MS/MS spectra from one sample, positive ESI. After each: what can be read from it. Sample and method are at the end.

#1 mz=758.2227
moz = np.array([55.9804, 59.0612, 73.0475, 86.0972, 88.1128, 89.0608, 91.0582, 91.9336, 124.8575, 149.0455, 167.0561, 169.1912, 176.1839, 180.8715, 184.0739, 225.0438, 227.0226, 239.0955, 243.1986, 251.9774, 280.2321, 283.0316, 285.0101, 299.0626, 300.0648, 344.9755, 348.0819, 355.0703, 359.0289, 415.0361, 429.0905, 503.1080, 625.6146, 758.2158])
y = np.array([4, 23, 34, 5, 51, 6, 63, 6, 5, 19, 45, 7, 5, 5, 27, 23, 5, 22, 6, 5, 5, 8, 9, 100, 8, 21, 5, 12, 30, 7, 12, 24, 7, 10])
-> Likely siloxane background ion. (p = 0.95). Retention 3.7 min.

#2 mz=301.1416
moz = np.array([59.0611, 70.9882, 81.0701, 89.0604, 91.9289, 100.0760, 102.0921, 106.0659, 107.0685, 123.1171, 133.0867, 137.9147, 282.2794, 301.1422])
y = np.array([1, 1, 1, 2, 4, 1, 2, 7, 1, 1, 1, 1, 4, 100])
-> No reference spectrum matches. No confident formula. Small ions: 106.0659 C7H8N+, 89.0604 C4H9O2+, 81.0701 C6H9+, 59.0611 C2H7N2+. Possible markers: 89.0604 (polyethylene glycol unit). Retention 3.7 min.

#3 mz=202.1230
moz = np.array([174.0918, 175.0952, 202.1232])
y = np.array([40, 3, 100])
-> Tentatively 6-ethoxy-2,4-dimethylquinoline, CCOc1ccc2nc(C)cc(C)c2c1 (C13H15NO, [M+H]+). (p = 0.67). Retention 3.7 min.
Possible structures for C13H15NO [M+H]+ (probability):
- 6-ethoxy-2,4-dimethylquinoline, CCOc1ccc2nc(C)cc(C)c2c1 (0.67)
- not listed (0.33)
Peaks:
- 174.0918: C11H12NO+
- 202.1232: C13H16NO+ precursor

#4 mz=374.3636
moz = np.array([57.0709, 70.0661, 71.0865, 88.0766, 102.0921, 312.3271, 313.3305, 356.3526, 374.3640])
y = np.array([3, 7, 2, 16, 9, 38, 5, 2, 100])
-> [M+H]+ of C22H47NO3; a weak lead is 2-[hexadecyl-[2-(2-hydroxyethoxy)ethyl]amino]ethanol, CCCCCCCCCCCCCCCCN(CCO)CCOCCO or something close to it. (p = 0.62). Retention 3.7 min.
Possible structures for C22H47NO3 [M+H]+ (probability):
- 2-[hexadecyl-[2-(2-hydroxyethoxy)ethyl]amino]ethanol, CCCCCCCCCCCCCCCCN(CCO)CCOCCO (0.62)
- not listed (0.38)
Peaks:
- 57.0709: C4H9+
- 70.0661: C4H8N+
- 71.0865: C5H11+
- 88.0766: C4H10NO+
- 102.0921: C5H12NO+
- 312.3271: C20H42NO+
- 356.3526: C22H46NO2+
- 374.3640: C22H48NO3+ precursor

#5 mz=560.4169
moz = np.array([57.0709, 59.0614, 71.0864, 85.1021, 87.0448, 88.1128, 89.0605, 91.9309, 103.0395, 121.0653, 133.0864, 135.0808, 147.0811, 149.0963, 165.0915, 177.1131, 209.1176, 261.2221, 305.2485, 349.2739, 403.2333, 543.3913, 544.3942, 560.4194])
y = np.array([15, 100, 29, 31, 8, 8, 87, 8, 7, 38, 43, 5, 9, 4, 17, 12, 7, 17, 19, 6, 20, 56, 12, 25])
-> Ion C30H58NO8+, likely [M+NH4]+ of C30H54O8; structure open. (p = 0.99). Retention 3.7 min.
Peaks:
- 57.0709: C4H9+
- 71.0864: C5H11+
- 85.1021: C6H13+
- 87.0448: C4H7O2+
- 103.0395: C4H7O3+
- 121.0653: C8H9O+
- 135.0808: C9H11O+
- 147.0811: C10H11O+
- 149.0963: C10H13O+
- 165.0915: C10H13O2+
- 209.1176: C12H17O3+
- 261.2221: C18H29O+
- 305.2485: C20H33O2+
- 403.2333: C20H35O8+
- 543.3913: C30H55O8+
- 560.4194: C30H58NO8+ precursor

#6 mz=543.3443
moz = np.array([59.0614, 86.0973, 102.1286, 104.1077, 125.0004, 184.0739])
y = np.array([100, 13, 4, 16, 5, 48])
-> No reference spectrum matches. Tentative formulas, best first: C31H47N2O6+, score 0.41. Small ions: 104.1077 C5H14NO+, 86.0973 C5H12N+, 59.0614 C2H7N2+. Possible markers: 104.1077 (choline). Retention 3.7 min.

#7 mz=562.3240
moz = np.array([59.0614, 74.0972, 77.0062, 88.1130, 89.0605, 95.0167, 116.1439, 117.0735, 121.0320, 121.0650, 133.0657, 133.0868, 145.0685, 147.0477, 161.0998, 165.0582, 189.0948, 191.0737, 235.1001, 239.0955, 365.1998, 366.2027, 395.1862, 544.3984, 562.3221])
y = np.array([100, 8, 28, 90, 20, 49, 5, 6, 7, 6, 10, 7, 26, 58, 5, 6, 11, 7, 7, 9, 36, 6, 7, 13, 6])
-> Ion formula probably C27H48NO11+. The call may need more than this one scan. Much of the strong signal is not assigned to this ion. Retention 3.7 min.

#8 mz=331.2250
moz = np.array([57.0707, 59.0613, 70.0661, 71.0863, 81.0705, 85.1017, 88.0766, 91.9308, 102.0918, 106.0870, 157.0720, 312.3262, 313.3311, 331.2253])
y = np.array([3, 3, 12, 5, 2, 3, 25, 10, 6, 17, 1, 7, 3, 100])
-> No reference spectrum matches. Tentative formulas, best first: C16H31N2O5+, score 0.09. Small ions: 106.0870 C4H12NO2+, 88.0766 C4H10NO+, 85.1017 C6H13+, 81.0705 C6H9+, 71.0863 C5H11+, 70.0661 C4H8N+, 59.0613 C2H7N2+, 57.0707 C4H9+. Possible markers: 70.0661 (proline immonium). Retention 3.7 min.

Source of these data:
Organism or sample type: Homo sapiens
Mass spectrometer: Q-Exactive
Preparation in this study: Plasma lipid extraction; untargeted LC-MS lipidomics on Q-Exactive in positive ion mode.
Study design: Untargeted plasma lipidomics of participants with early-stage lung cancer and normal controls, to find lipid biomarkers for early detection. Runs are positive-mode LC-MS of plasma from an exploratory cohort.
This injection: method: positive mode LC-MS, Q-Exactive; material: plasma; clinical group: early-stage lung cancer
Project: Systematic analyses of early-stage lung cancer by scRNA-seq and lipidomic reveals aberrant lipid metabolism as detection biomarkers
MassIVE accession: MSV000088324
